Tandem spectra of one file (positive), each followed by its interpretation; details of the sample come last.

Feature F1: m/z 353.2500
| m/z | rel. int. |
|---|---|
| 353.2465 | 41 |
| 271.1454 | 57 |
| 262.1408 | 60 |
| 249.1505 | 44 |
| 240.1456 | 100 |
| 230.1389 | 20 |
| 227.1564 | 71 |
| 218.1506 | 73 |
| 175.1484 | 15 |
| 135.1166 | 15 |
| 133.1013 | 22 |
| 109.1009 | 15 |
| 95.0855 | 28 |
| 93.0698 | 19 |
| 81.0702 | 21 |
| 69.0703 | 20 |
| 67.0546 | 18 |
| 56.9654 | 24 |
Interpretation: Best ion formula, uncertain: C24H33O2+. A better scan would help confirm this. Much of the strong signal is not assigned to this ion. tR 4.8 min.

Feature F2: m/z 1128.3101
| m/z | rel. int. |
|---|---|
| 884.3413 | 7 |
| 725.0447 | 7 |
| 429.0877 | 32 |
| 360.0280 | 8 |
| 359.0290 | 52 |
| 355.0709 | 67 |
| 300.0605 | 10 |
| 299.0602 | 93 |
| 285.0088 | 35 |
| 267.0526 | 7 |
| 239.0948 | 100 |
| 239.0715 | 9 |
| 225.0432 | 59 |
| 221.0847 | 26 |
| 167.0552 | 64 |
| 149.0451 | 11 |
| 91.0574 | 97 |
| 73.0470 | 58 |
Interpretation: Reads as siloxane background ion. tR 6.6 min.

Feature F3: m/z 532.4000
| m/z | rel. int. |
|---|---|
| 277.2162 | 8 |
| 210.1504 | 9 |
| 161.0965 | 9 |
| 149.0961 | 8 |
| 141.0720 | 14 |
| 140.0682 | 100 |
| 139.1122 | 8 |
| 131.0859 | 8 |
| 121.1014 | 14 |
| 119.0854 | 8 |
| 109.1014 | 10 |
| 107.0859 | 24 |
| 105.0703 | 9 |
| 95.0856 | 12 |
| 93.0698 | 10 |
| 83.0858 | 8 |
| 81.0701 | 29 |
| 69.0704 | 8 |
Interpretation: Low-mass fragments fit 131.0859 C10H11+, 121.1014 C9H13+, 119.0854 C9H11+, 109.1014 C8H13+, 107.0859 C8H11+, 105.0703 C8H9+, 95.0856 C7H11+, 93.0698 C7H9+, 83.0858 C6H11+, 81.0701 C6H9+, 69.0704 C5H9+. Formula: undetermined. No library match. tR 4.7 min.

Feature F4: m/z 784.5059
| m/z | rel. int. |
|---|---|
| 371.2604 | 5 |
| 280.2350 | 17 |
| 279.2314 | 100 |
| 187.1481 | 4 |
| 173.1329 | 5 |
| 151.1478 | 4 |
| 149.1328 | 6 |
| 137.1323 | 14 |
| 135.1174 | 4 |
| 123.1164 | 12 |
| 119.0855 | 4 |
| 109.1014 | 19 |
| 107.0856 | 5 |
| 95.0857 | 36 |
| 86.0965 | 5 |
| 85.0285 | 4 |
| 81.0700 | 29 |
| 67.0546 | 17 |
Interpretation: Low-mass fragments fit 149.1328 C11H17+, 137.1323 C10H17+, 109.1014 C8H13+, 95.0857 C7H11+, 86.0965 C5H12N+, 81.0700 C6H9+, 67.0546 C5H7+. Formula: undetermined. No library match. tR 4.2 min.

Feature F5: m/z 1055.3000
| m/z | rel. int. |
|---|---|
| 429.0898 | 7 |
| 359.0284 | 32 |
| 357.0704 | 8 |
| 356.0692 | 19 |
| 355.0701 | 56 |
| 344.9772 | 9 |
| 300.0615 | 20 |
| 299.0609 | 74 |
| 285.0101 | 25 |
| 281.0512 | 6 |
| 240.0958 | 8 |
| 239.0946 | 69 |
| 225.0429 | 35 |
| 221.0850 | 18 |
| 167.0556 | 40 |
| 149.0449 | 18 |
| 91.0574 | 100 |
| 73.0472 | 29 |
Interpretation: Reads as siloxane background ion. tR 5.9 min.

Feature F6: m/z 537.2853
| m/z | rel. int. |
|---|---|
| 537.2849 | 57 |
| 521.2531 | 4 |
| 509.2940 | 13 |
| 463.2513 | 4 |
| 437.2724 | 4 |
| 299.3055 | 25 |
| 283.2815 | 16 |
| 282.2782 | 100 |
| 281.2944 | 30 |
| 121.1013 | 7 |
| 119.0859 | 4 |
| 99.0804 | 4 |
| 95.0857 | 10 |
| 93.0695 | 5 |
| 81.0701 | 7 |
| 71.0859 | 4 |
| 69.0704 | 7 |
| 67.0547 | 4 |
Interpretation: C33H37N4O3+; most likely C33H36N4O3 as [M+H]+. No structure assigned. tR 5.7 min.

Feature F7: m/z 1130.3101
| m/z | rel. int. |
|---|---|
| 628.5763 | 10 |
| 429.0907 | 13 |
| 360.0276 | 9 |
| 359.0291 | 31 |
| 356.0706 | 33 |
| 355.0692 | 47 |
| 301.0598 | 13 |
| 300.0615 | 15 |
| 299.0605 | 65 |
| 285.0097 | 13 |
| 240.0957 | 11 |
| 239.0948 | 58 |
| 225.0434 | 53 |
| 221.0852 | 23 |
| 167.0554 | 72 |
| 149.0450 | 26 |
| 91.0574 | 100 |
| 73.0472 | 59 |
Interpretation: Reads as siloxane background ion. tR 6.6 min.

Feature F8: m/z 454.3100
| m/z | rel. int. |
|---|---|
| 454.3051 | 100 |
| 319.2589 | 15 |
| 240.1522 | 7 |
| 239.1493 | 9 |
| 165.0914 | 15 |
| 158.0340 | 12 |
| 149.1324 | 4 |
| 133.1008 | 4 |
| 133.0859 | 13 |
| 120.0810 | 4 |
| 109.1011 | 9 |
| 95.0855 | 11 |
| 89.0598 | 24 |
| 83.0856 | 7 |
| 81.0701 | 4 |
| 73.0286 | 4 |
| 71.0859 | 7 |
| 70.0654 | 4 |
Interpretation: Low-mass fragments fit 149.1324 C11H17+, 133.1008 C10H13+, 120.0810 C8H10N+, 109.1011 C8H13+, 95.0855 C7H11+, 89.0598 C4H9O2+, 83.0856 C6H11+, 81.0701 C6H9+, 73.0286 C3H5O2+, 71.0859 C5H11+, 70.0654 C4H8N+. Often a marker: 120.0810 (phenylalanine immonium), 89.0598 (polyethylene glycol unit), 70.0654 (proline immonium); isomers are possible. Formula: undetermined. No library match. tR 5.7 min.

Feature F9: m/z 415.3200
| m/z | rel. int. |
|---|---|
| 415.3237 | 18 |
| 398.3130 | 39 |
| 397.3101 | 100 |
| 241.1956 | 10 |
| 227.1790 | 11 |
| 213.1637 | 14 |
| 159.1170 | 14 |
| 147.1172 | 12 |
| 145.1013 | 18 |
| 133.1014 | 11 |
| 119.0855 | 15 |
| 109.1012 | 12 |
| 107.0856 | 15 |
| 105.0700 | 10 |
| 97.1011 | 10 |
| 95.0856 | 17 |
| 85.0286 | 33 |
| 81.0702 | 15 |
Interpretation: [M+H-2H2O]+ of C27H46O5; a weak lead is trihydroxycholestanoic acid, CC(CCCC(C)C1CCC2C3C(O)CC4CC(O)CCC4(C)C3CC(O)C12C)C(=O)O or something close to it. Likely class: Steroids and steroid derivatives. tR 4.4 min.
Peak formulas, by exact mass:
  m/z 81.0702 C6H9+
  m/z 85.0286 C4H5O2+
  m/z 95.0856 C7H11+
  m/z 97.1011 C7H13+
  m/z 105.0700 C8H9+
  m/z 107.0856 C8H11+
  m/z 109.1012 C8H13+
  m/z 119.0855 C9H11+
  m/z 133.1014 C10H13+
  m/z 145.1013 C11H13+
  m/z 147.1172 C11H15+
  m/z 159.1170 C12H15+
  m/z 213.1637 C16H21+
  m/z 227.1790 C17H23+
  m/z 241.1956 C18H25+
  m/z 397.3101 C27H41O2+ (loss of H2O)
  m/z 415.3237 precursor
Candidates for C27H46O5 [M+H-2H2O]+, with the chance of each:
  trihydroxycholestanoic acid, CC(CCCC(C)C1CCC2C3C(O)CC4CC(O)CCC4(C)C3CC(O)C12C)C(=O)O: 16%
  CCC1C(O)C2C(CC(O)C3(C)C(C(C)CC(C)C(=O)O)CCC23)C2(C)CCC(O)CC12: 3%
  other: 81%

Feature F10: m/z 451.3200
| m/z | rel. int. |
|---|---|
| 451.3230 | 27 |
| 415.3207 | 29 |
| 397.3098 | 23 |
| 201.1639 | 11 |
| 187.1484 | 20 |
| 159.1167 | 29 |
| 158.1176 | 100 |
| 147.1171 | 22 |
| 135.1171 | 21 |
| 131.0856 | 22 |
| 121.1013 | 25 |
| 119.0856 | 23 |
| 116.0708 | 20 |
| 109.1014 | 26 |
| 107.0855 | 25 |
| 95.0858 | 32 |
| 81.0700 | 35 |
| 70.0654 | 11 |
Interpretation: Low-mass fragments fit 159.1167 C12H15+, 147.1171 C11H15+, 135.1171 C10H15+, 131.0856 C10H11+, 121.1013 C9H13+, 119.0856 C9H11+, 116.0708 C5H10NO2+, 109.1014 C8H13+, 107.0855 C8H11+, 95.0858 C7H11+, 81.0700 C6H9+, 70.0654 C4H8N+. Formula candidates: C24H44N4O2P+ 0.08. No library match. tR 4.1 min.

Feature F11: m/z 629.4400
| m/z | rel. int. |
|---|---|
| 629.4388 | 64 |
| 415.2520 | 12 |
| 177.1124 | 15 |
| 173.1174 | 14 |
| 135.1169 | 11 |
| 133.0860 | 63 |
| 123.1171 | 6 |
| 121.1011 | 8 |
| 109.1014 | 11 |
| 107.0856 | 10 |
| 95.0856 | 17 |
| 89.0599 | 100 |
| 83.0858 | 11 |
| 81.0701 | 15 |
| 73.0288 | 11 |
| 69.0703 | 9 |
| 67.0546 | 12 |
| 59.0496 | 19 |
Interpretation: Low-mass fragments fit 135.1169 C10H15+, 123.1171 C9H15+, 121.1011 C9H13+, 109.1014 C8H13+, 107.0856 C8H11+, 95.0856 C7H11+, 89.0599 C4H9O2+, 83.0858 C6H11+, 81.0701 C6H9+, 73.0288 C3H5O2+, 69.0703 C5H9+, 67.0546 C5H7+, 59.0496 C3H7O+. Often a marker: 89.0599 (polyethylene glycol unit); isomers are possible. Formula: undetermined. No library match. tR 5.6 min.

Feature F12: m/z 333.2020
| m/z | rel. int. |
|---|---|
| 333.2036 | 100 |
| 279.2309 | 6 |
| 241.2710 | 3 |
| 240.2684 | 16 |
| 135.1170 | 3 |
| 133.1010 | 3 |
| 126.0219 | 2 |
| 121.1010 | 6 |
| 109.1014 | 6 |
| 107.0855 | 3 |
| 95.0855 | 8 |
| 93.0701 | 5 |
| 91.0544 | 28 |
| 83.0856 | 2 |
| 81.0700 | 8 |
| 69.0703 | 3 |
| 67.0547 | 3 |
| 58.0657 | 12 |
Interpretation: C18H30NaO4+; most likely C18H30O4 as [M+Na]+. No structure assigned. A better scan would help confirm this. tR 5.1 min.
Peak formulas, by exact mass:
  m/z 67.0547 C5H7+
  m/z 69.0703 C5H9+
  m/z 81.0700 C6H9+
  m/z 83.0856 C6H11+
  m/z 91.0544 C7H7+
  m/z 93.0701 C7H9+
  m/z 95.0855 C7H11+
  m/z 107.0855 C8H11+
  m/z 109.1014 C8H13+
  m/z 121.1010 C9H13+
  m/z 133.1010 C10H13+
  m/z 135.1170 C10H15+
  m/z 333.2036 precursor

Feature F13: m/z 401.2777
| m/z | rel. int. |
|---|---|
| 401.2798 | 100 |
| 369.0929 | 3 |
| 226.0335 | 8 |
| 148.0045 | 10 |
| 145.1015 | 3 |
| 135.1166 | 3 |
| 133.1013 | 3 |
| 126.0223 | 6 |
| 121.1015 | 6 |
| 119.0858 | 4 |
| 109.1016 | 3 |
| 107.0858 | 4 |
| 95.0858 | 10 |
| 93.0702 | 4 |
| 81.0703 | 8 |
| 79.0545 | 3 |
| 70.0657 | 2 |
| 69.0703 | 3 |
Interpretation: C22H38N2NaO3+; most likely C22H38N2O3 as [M+Na]+. No structure assigned. This ion alone may not settle the call. tR 3.9 min.
Peak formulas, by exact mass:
  m/z 69.0703 C5H9+
  m/z 70.0657 C4H8N+
  m/z 79.0545 C6H7+
  m/z 81.0703 C6H9+
  m/z 93.0702 C7H9+
  m/z 95.0858 C7H11+
  m/z 107.0858 C8H11+
  m/z 109.1016 C8H13+
  m/z 119.0858 C9H11+
  m/z 121.1015 C9H13+
  m/z 133.1013 C10H13+
  m/z 135.1166 C10H15+
  m/z 145.1015 C11H13+
  m/z 401.2798 precursor

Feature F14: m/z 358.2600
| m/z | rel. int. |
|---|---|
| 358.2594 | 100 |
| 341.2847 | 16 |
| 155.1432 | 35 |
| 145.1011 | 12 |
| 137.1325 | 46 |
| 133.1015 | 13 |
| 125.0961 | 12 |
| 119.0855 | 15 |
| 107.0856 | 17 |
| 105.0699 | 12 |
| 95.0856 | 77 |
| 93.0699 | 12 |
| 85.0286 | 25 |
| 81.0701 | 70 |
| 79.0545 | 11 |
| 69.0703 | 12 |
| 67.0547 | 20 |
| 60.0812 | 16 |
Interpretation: C19H36NO5+; most likely C19H35NO5 as [M+H]+. No structure assigned. tR 3.8 min.
Peak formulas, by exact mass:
  m/z 60.0812 C3H10N+
  m/z 67.0547 C5H7+
  m/z 69.0703 C5H9+
  m/z 79.0545 C6H7+
  m/z 81.0701 C6H9+
  m/z 85.0286 C4H5O2+
  m/z 93.0699 C7H9+
  m/z 95.0856 C7H11+
  m/z 105.0699 C8H9+
  m/z 107.0856 C8H11+
  m/z 119.0855 C9H11+
  m/z 125.0961 C8H13O+
  m/z 133.1015 C10H13+
  m/z 137.1325 C10H17+
  m/z 145.1011 C11H13+
  m/z 155.1432 C10H19O+
  m/z 358.2594 precursor
Candidates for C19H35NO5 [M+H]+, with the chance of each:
  CCCCCCC=CCC(O)CC(=O)OC(CCC(=O)[O-])[N+](C)(C)C (in silico): 8%
  other: 92%

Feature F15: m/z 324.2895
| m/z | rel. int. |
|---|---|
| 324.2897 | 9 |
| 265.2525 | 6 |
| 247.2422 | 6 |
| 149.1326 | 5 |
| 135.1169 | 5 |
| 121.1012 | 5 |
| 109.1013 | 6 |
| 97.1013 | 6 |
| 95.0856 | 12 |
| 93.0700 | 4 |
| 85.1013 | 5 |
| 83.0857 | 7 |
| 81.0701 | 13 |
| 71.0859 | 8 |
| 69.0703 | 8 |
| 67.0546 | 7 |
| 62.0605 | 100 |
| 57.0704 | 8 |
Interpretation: A weak lead: NAE 18:2, C20H37NO2, [M+H]+. tR 5.4 min.
Peak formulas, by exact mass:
  m/z 57.0704 C4H9+
  m/z 62.0605 C2H8NO+
  m/z 67.0546 C5H7+
  m/z 69.0703 C5H9+
  m/z 71.0859 C5H11+
  m/z 81.0701 C6H9+
  m/z 83.0857 C6H11+
  m/z 85.1013 C6H13+
  m/z 95.0856 C7H11+
  m/z 97.1013 C7H13+
  m/z 109.1013 C8H13+
  m/z 121.1012 C9H13+
  m/z 135.1169 C10H15+
  m/z 149.1326 C11H17+
  m/z 247.2422 C18H31+ (loss of C2H7NO2)
  m/z 265.2525 C18H33O+ (loss of C2H5NO)
  m/z 324.2897 precursor

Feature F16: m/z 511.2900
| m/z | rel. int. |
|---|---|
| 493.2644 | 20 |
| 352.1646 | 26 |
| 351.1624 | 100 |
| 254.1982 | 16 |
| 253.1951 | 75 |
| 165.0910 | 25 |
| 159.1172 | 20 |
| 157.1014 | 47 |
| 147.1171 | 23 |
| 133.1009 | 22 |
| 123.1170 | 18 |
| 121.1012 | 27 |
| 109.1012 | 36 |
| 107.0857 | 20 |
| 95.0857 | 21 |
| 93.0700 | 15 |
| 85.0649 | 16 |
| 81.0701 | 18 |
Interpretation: Low-mass fragments fit 159.1172 C12H15+, 157.1014 C12H13+, 147.1171 C11H15+, 133.1009 C10H13+, 123.1170 C9H15+, 121.1012 C9H13+, 109.1012 C8H13+, 107.0857 C8H11+, 95.0857 C7H11+, 93.0700 C7H9+, 81.0701 C6H9+. Formula: undetermined. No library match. tR 4.2 min.

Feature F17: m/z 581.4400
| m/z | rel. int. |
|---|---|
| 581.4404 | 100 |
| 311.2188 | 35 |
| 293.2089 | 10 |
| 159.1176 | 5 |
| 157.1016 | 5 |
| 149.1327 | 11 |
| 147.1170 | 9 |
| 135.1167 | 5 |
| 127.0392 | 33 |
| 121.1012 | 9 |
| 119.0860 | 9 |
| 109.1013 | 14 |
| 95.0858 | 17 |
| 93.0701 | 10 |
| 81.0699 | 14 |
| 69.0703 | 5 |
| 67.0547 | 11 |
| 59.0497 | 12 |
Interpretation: C32H62NaO7+; most likely C32H62O7 as [M+Na]+. No structure assigned. A better scan would help confirm this. tR 5.2 min.
Peak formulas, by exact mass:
  m/z 59.0497 C3H7O+
  m/z 67.0547 C5H7+
  m/z 69.0703 C5H9+
  m/z 81.0699 C6H9+
  m/z 93.0701 C7H9+
  m/z 95.0858 C7H11+
  m/z 109.1013 C8H13+
  m/z 119.0860 C9H11+
  m/z 121.1012 C9H13+
  m/z 127.0392 C6H7O3+
  m/z 135.1167 C10H15+
  m/z 147.1170 C11H15+
  m/z 149.1327 C11H17+
  m/z 157.1016 C12H13+
  m/z 159.1176 C12H15+
  m/z 293.2089 C16H30NaO3+
  m/z 311.2188 C16H32NaO4+
  m/z 581.4404 precursor

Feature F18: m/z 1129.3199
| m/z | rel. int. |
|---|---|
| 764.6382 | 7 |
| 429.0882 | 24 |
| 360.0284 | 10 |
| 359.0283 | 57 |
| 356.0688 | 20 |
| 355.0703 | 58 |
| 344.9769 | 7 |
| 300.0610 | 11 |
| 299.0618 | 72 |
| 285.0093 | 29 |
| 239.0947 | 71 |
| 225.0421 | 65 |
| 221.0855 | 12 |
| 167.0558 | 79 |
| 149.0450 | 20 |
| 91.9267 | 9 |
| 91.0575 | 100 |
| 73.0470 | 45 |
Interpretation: Reads as siloxane background ion. tR 6.4 min.

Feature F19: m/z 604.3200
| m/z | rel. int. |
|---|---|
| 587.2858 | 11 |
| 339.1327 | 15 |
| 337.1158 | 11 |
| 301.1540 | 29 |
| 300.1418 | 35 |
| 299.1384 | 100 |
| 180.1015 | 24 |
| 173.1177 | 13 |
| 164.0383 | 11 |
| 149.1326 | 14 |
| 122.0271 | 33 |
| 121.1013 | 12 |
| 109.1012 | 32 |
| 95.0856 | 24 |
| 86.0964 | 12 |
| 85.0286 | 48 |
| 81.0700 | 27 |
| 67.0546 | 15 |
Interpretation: Low-mass fragments fit 149.1326 C11H17+, 121.1013 C9H13+, 109.1012 C8H13+, 95.0856 C7H11+, 86.0964 C5H12N+, 85.0286 C4H5O2+, 81.0700 C6H9+, 67.0546 C5H7+. Formula: undetermined. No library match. tR 3.9 min.

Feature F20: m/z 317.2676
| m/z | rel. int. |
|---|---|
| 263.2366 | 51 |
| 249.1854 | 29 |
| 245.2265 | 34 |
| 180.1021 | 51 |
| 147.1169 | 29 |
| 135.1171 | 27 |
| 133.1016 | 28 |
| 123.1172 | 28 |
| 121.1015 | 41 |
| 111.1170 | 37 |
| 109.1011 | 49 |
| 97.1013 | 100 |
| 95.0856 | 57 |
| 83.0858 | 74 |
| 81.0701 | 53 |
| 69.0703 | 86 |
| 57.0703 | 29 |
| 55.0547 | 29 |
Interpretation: [M+H]+ of C18H36O4; probably 9,10-Dihydroxystearic acid, CCCCCCCCC(O)C(O)CCCCCCCC(=O)O or a near isomer. Likely class: Fatty Acyls. tR 4.5 min.
Peak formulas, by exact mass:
  m/z 55.0547 C4H7+
  m/z 57.0703 C4H9+
  m/z 69.0703 C5H9+
  m/z 81.0701 C6H9+
  m/z 83.0858 C6H11+
  m/z 95.0856 C7H11+
  m/z 97.1013 C7H13+
  m/z 109.1011 C8H13+
  m/z 111.1170 C8H15+
  m/z 121.1015 C9H13+
  m/z 123.1172 C9H15+
  m/z 133.1016 C10H13+
  m/z 135.1171 C10H15+
  m/z 147.1169 C11H15+
  m/z 245.2265 C18H29+ (loss of H8O4)
  m/z 263.2366 C18H31O+ (loss of 3 H2O)

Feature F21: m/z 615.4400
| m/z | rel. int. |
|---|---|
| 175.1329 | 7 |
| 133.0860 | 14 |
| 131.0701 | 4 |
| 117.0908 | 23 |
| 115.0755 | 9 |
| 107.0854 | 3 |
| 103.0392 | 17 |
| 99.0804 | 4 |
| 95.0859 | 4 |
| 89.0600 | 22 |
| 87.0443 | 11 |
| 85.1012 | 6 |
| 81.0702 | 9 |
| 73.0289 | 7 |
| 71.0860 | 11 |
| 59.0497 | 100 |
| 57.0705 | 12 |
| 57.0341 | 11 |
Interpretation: Low-mass fragments fit 103.0392 C4H7O3+, 89.0600 C4H9O2+, 87.0443 C4H7O2+, 85.1012 C6H13+, 81.0702 C6H9+, 73.0289 C3H5O2+, 71.0860 C5H11+, 59.0497 C3H7O+, 57.0705 C4H9+, 57.0341 C3H5O+. Often a marker: 89.0600 (polyethylene glycol unit); isomers are possible. Formula: undetermined. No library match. tR 5.4 min.

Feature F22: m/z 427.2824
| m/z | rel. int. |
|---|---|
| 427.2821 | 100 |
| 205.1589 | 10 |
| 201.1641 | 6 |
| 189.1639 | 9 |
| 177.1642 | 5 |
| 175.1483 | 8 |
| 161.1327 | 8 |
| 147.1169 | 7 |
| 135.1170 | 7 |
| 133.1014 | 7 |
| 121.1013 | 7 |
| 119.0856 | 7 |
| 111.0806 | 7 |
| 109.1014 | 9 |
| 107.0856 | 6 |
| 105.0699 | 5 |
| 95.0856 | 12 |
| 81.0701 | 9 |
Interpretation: Best ion formula, uncertain: C25H40NaO4+. tR 5.3 min.
Peak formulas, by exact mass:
  m/z 81.0701 C6H9+
  m/z 95.0856 C7H11+
  m/z 105.0699 C8H9+
  m/z 107.0856 C8H11+
  m/z 109.1014 C8H13+
  m/z 111.0806 C7H11O+
  m/z 119.0856 C9H11+
  m/z 121.1013 C9H13+
  m/z 133.1014 C10H13+
  m/z 135.1170 C10H15+
  m/z 147.1169 C11H15+
  m/z 161.1327 C12H17+
  m/z 175.1483 C13H19+
  m/z 177.1642 C13H21+
  m/z 189.1639 C14H21+
  m/z 201.1641 C15H21+
  m/z 205.1589 C14H21O+
  m/z 427.2821 precursor

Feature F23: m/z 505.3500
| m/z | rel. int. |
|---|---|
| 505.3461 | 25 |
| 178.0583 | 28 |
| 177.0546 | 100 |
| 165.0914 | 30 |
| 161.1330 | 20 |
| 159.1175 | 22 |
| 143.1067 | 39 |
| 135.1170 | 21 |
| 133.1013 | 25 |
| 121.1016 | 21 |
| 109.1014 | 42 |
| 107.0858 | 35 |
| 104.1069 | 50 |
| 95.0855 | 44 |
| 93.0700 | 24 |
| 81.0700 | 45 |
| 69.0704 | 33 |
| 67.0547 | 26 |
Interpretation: Low-mass fragments fit 161.1330 C12H17+, 159.1175 C12H15+, 135.1170 C10H15+, 133.1013 C10H13+, 121.1016 C9H13+, 109.1014 C8H13+, 107.0858 C8H11+, 104.1069 C5H14NO+, 95.0855 C7H11+, 93.0700 C7H9+, 81.0700 C6H9+, 69.0704 C5H9+, 67.0547 C5H7+. Often a marker: 104.1069 (choline); isomers are possible. Formula: undetermined. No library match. tR 5.1 min.

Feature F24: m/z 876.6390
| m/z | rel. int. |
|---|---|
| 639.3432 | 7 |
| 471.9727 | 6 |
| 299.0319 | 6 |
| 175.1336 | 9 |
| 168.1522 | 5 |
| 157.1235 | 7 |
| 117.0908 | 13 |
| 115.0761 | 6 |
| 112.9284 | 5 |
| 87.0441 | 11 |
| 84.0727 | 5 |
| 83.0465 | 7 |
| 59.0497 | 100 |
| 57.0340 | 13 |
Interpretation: Low-mass fragments fit 157.1235 C9H17O2+, 115.0761 C6H11O2+, 87.0441 C4H7O2+, 59.0497 C3H7O+, 57.0340 C3H5O+. Formula: undetermined. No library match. tR 6.3 min.

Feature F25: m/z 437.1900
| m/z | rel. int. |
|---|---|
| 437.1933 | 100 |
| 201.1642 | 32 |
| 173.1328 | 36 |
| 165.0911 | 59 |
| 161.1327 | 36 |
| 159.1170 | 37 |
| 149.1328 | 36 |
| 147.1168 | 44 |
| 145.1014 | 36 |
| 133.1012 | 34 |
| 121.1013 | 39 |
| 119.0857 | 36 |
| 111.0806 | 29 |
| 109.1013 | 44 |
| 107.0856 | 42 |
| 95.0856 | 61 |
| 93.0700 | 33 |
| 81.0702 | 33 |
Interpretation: Best ion formula, uncertain: C24H30NaO6+. tR 5.0 min.
Peak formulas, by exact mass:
  m/z 81.0702 C6H9+
  m/z 93.0700 C7H9+
  m/z 95.0856 C7H11+
  m/z 107.0856 C8H11+
  m/z 109.1013 C8H13+
  m/z 111.0806 C7H11O+
  m/z 119.0857 C9H11+
  m/z 121.1013 C9H13+
  m/z 133.1012 C10H13+
  m/z 145.1014 C11H13+
  m/z 147.1168 C11H15+
  m/z 149.1328 C11H17+
  m/z 159.1170 C12H15+
  m/z 161.1327 C12H17+
  m/z 165.0911 C10H13O2+
  m/z 173.1328 C13H17+
  m/z 201.1642 C15H21+
  m/z 437.1933 precursor

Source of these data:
Source: Mus musculus
Instrument: Q Exactive
Preparation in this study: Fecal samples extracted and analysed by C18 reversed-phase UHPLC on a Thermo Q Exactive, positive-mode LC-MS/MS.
Time: day 4 of sleep disruption
Treatment: sleep disruption
Medium: regular chow diet
Material: feces
Strain: C57BL/6N
Latitude and longitude as deposited: 42.06 N, 87.67 W
Method: C18 RP UHPLC, Q Exactive, positive mode
Data set: ONR MouseStudy
Keywords: Sleep Disruption
